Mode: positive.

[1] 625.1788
• [607.1724, 999]
• [487.1243, 930]
• [355.0836, 919] (C12H19O12+)
• [625.1783, 904] (C28H33O16+ (precursor))
• [319.0828, 839]
• [409.0924, 726] (C15H21O13+)
• [325.0726, 636]
• [303.0562, 603] (C8H15O12+)
• [622.0325, 581]
• [451.1039, 519] (C17H23O14+)
• [433.0874, 512]
• [505.1287, 410] (C24H25O12+)
• [385.0945, 352] (C13H21O13+)
• [421.0926, 338] (C16H21O13+)
• [339.0844, 320] (C19H15O6+)
• [349.0730, 301] (C13H17O11+)
• [571.1389, 291] (C28H27O13+ loss of 3 H2O)
• [589.1576, 287] (C28H29O14+ loss of 2 H2O)
• [351.0826, 280] (C20H15O6+)
• [324.0592, 276]
• [367.0812, 272] (C20H15O7+)
• [469.1168, 261] (C17H25O15+)
• [396.1226, 243]
• [439.1042, 236] (C16H23O14+)
• [541.1428, 236]
• [368.0801, 233]
• [337.0698, 225] (C19H13O6+)
• [493.1111, 218] (C26H21O10+)
• [375.1118, 211] (C12H23O13+)
• [294.0500, 207]
• [410.0868, 207]
• [379.0759, 203]
• [381.1004, 203] (C14H21O12+)
• [304.0555, 196]
• [434.0916, 193]
• [511.1170, 193] (C26H23O11+)
Assignment: Best ion formula, uncertain: C28H33O16+. (p = 0.82). Retention time: 1.9 min.

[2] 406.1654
• [406.1617, 999] (C24H24NO5+ (precursor))
• [259.1084, 945] (C19H15O+)
• [177.0550, 510] (C10H9O3+)
• [145.0301, 280]
• [156.1027, 263] (C8H14NO2+)
• [260.1098, 246]
• [277.1217, 175] (C19H17O2+)
• [178.0565, 159]
• [130.0526, 155]
• [162.0223, 155]
• [262.1053, 145] (C14H16NO4+)
• [157.0654, 125] (C11H9O+)
• [87.0312, 122]
• [174.0979, 118]
• [81.0727, 111]
• [89.0593, 108]
• [220.0255, 108]
• [132.9574, 105]
• [105.0327, 98] (C7H5O+)
• [325.0125, 95]
• [127.0755, 81] (C7H11O2+)
• [162.0025, 81]
• [200.9934, 78]
• [206.9798, 78]
• [232.0610, 78] (C12H10NO4+)
• [246.9423, 78]
• [300.9751, 78]
• [331.1321, 78] (C22H19O3+ loss of C2H5NO2)
• [127.0589, 74]
• [129.0583, 74]
• [281.0380, 74]
• [181.0842, 71] (C10H13O3+)
• [198.0089, 71]
• [233.0040, 71]
• [99.0810, 64] (C6H11O+)
• [115.0417, 61]
Assignment: Best ion formula, uncertain: C24H24NO5+. This scan alone may not settle the call. (p = 0.82). Retention time: 1.6 min.

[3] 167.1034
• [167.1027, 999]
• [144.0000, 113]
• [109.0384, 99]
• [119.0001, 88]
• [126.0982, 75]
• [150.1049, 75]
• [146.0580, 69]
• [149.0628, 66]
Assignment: Best ion formula, uncertain: C6H11N6+. This scan alone may not settle the call. Retention time: 1.9 min.

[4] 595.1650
• [595.1629, 999] (C27H31O15+ (precursor))
• [577.1595, 589]
• [325.0703, 418] (C18H13O6+)
• [337.0699, 401] (C19H13O6+)
• [379.0834, 316] (C14H19O12+)
• [295.0612, 235] (C17H11O5+)
• [475.1297, 214]
• [309.0720, 187] (C18H13O5+)
• [421.0896, 182]
• [427.0920, 177]
• [361.0703, 170]
• [121.0243, 150]
• [355.0768, 150] (C19H15O7+)
• [578.1593, 141]
• [403.0852, 137] (C16H19O12+)
• [499.1255, 136] (C25H23O11+ loss of C2H8O4)
• [457.1102, 134] (C23H21O10+)
• [541.1309, 134] (C27H25O12+ loss of 3 H2O)
• [307.0553, 128]
• [313.0679, 128] (C17H13O6+)
• [458.1133, 125]
• [294.0534, 120]
• [297.0545, 120]
• [391.0852, 116] (C15H19O12+)
• [422.0974, 116]
• [463.1018, 111] (C25H19O9+)
• [347.0945, 103] (C14H19O10+)
• [351.0810, 102]
• [439.1146, 102]
• [409.0924, 98] (C15H21O13+)
• [385.0683, 96]
• [397.0990, 93] (C14H21O13+)
• [433.1175, 93]
• [319.0562, 91]
• [559.1607, 89]
• [380.0852, 86]
Assignment: The ion is C27H31O15+. Class: Flavonoids. (p = 1.00). Retention time: 1.8 min.

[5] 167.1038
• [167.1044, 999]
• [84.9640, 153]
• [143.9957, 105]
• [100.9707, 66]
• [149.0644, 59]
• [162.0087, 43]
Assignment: Best ion formula, uncertain: C6H11N6+. This scan alone may not settle the call. Retention time: 1.9 min.

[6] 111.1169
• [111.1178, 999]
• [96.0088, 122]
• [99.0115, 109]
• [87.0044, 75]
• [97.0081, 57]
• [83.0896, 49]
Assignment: Best ion formula, uncertain: C8H15+. This scan alone may not settle the call. Retention time: 1.8 min.

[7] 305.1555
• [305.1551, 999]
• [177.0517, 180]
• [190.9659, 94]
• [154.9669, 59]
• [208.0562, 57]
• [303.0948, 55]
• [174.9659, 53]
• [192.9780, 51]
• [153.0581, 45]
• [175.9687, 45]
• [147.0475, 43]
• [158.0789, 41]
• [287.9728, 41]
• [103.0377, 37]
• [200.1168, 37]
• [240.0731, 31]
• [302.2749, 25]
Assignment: The ion is C12H26NaO7+. This ion alone may not settle the call. Retention time: 1.5 min.

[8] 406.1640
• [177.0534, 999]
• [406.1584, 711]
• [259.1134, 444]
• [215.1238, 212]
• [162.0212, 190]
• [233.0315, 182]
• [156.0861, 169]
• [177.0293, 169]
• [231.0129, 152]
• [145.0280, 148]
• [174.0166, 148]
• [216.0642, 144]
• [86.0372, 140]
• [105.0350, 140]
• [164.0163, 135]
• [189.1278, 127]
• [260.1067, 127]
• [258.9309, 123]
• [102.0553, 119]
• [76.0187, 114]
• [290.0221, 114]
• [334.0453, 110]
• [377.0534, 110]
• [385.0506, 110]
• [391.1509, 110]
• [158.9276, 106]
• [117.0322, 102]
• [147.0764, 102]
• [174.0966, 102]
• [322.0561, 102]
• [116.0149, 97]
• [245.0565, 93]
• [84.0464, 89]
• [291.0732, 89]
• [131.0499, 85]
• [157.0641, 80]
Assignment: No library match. Formula: undetermined. Mass differences fit C6H10O4 to 260.1067. Retention time: 1.6 min.

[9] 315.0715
• [105.0344, 999] (C7H5O+)
• [171.0968, 119]
• [123.0426, 109] (C7H7O2+)
• [95.0480, 81] (C6H7O+)
• [123.0557, 79]
• [182.1144, 74]
• [212.0070, 74]
• [259.0999, 68]
• [129.0149, 66]
• [129.0563, 63]
• [194.9364, 63]
• [202.1025, 63]
• [177.0567, 53]
• [124.0473, 46]
• [232.1455, 46]
• [313.1678, 43]
• [119.0318, 41]
• [264.9086, 41]
• [98.9757, 35]
• [106.0395, 35]
• [297.0662, 33]
• [295.1682, 30]
Assignment: [M+H]+ of C13H14O9; best candidate, uncertain: 2-benzoyloxy-3,4,5-trihydroxyhexanedioic acid, O=C(OC(C(=O)O)C(O)C(O)C(O)C(=O)O)c1ccccc1. This scan alone may not settle the call. (p = 0.59). Retention time: 1.7 min.
Structure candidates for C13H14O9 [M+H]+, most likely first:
- 0.59 2-benzoyloxy-3,4,5-trihydroxyhexanedioic acid, O=C(OC(C(=O)O)C(O)C(O)C(O)C(=O)O)c1ccccc1
- 0.41 not listed

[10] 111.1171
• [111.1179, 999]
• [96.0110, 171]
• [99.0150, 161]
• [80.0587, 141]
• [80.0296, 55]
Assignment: Best ion formula, uncertain: C8H15+. Retention time: 1.7 min.

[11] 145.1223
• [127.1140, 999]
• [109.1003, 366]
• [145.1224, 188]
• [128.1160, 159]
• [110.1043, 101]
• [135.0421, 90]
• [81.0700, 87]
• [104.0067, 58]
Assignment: The ion is C8H17O2+. This ion alone may not settle the call. Retention time: 1.9 min.

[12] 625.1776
• [625.1735, 999] (C28H33O16+ (precursor))
• [607.1700, 759]
• [303.0498, 472] (C15H11O7+)
• [409.0911, 384]
• [487.1244, 364]
• [319.0804, 305] (C16H15O7+)
• [355.0786, 295] (C19H15O7+)
• [505.1285, 271] (C24H25O12+)
• [325.0701, 231] (C18H13O6+)
• [589.1581, 195] (C28H29O14+ loss of 2 H2O)
• [337.0681, 193] (C19H13O6+)
• [385.0898, 185] (C20H17O8+)
• [304.0509, 174]
• [421.0890, 166]
• [622.0222, 153]
• [608.1660, 150]
• [481.1413, 148]
• [469.1174, 140] (C17H25O15+)
• [463.1210, 138] (C22H23O11+)
• [367.0854, 126] (C13H19O12+)
• [129.0527, 124] (C6H9O3+)
• [553.1426, 123]
• [488.1212, 118]
• [571.1456, 118] (C28H27O13+ loss of 3 H2O)
• [377.0986, 103]
• [559.1448, 98] (C27H27O13+ loss of CH6O3)
• [368.0912, 94]
• [386.0937, 94]
• [541.1306, 93] (C27H25O12+ loss of CH8O4)
• [475.1355, 86] (C27H23O8+)
• [423.1011, 84]
• [314.0781, 81]
• [343.0836, 78] (C11H19O12+)
• [451.1058, 78] (C17H23O14+)
• [392.0971, 74]
• [313.0731, 73] (C10H17O11+)
Assignment: The ion is C28H33O16+. (p = 0.99). Retention time: 1.9 min.

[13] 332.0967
• [105.0343, 999] (C7H5O+)
• [297.0643, 382]
• [224.9658, 142]
• [209.1009, 138]
• [212.0291, 138]
• [178.9968, 133]
• [215.0078, 115]
• [285.0185, 115]
• [248.9953, 107]
• [272.9621, 107]
• [279.0595, 107]
• [123.0422, 102] (C7H7O2+)
• [267.0027, 102]
• [269.0663, 102] (C12H13O7+ loss of CH5NO2)
• [290.0184, 102]
• [106.0393, 98]
• [247.0182, 89]
• [310.9771, 84]
• [124.0761, 80]
• [230.9767, 80]
• [279.0233, 75]
• [315.0677, 71] (C13H15O9+ loss of NH3)
• [298.0621, 53]
• [197.0098, 49]
• [284.1259, 49]
Assignment: C13H18NO9+; most likely C13H14O9 as [M+NH4]+. No structure assigned. This scan alone may not settle the call. (p = 0.93). Retention time: 1.6 min.
Structure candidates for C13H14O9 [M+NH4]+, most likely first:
- 0.45 2-benzoyloxy-3,4,5-trihydroxyhexanedioic acid, O=C(OC(C(=O)O)C(O)C(O)C(O)C(=O)O)c1ccccc1
- 0.04 O=C(OC(C(O)C(=O)O)C(O)C(O)C(=O)O)c1ccccc1 (in silico)
- 0.51 not listed

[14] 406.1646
• [177.0547, 999] (C10H9O3+)
• [259.1123, 711] (C19H15O+)
• [406.1656, 523] (C24H24NO5+ (precursor))
• [149.0622, 168]
• [260.1170, 160]
• [162.0212, 157]
• [233.0291, 157]
• [156.0838, 145]
• [157.0691, 145]
• [130.0534, 140]
• [178.0571, 126]
• [179.0455, 120]
• [278.1249, 120]
• [145.0308, 115]
• [151.0726, 106]
• [199.0342, 106]
• [254.0099, 106]
• [259.1485, 101] (C20H19+)
• [324.9972, 101]
• [81.0684, 90] (C6H9+)
• [102.0575, 90]
• [174.0886, 87]
• [249.0795, 87]
• [315.1153, 81]
• [105.0307, 78]
• [216.0725, 78]
• [232.1049, 76]
• [368.9948, 76]
• [202.0913, 70]
• [216.0564, 70]
• [99.0798, 67] (C6H11O+)
• [215.1253, 67]
• [228.0576, 67]
• [122.0663, 64]
• [204.0817, 64] (C15H10N+)
• [350.1951, 64]
Assignment: Best ion formula, uncertain: C24H24NO5+. This scan alone may not settle the call. (p = 0.80). Retention time: 1.7 min.

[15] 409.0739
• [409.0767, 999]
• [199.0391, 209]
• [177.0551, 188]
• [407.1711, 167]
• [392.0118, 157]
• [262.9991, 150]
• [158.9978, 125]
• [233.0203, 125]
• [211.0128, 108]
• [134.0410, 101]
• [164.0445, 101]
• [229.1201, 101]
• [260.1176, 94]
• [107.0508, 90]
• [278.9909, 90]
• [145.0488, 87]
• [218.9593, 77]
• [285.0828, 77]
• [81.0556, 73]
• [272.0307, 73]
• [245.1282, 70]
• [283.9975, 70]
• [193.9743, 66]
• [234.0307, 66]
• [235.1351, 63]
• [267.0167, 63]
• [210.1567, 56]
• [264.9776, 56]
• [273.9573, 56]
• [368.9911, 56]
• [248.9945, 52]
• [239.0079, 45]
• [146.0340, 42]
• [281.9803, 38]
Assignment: Best ion formula, uncertain: C16H18NaO11+. This scan alone may not settle the call. Retention time: 1.4 min.

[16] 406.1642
• [177.0552, 999] (C10H9O3+)
• [406.1613, 579] (C24H24NO5+ (precursor))
• [259.1105, 385] (C19H15O+)
• [233.0248, 314]
• [331.1310, 233] (C22H19O3+ loss of C2H5NO2)
• [162.0203, 178]
• [145.0266, 162] (C9H5O2+)
• [285.1049, 129]
• [174.0973, 110]
• [225.0614, 110]
• [233.0987, 97]
• [134.0384, 94]
• [85.0278, 87] (C4H5O2+)
• [156.0904, 87]
• [215.1240, 87]
• [333.0278, 87]
• [76.0263, 84]
• [149.0614, 84]
• [117.0352, 81]
• [127.0377, 78] (C6H7O3+)
• [272.0078, 78]
• [97.0645, 74] (C6H9O+)
• [157.1796, 74]
• [216.0656, 71] (C12H10NO3+)
• [167.0574, 68]
• [179.0431, 68]
• [272.1714, 68]
• [314.1206, 68]
• [157.0719, 65]
• [162.0410, 65]
• [179.0738, 65]
• [265.0761, 65]
• [122.0354, 61]
• [156.1143, 61]
• [232.0551, 61]
• [278.1280, 61]
Assignment: Best ion formula, uncertain: C24H24NO5+. (p = 0.53). Retention time: 1.6 min.
Structure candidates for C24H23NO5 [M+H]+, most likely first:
- 0.04 COc1cccc(OCc2ccccc2NC(=O)C=Cc2ccc(OC)c(O)c2)c1
- 0.04 CCN(C(=O)COC(=O)C=Cc1ccc(O)c(OC)c1)c1cccc2ccccc12
- 0.03 COc1ccc(OCc2ccccc2NC(=O)C=Cc2ccc(OC)c(O)c2)cc1
- 0.89 not listed

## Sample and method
Organism: Citrus sinensis
Mass spectrometer: maXis 4G
Extract: ethanol (100%)
Material: leaf
Project: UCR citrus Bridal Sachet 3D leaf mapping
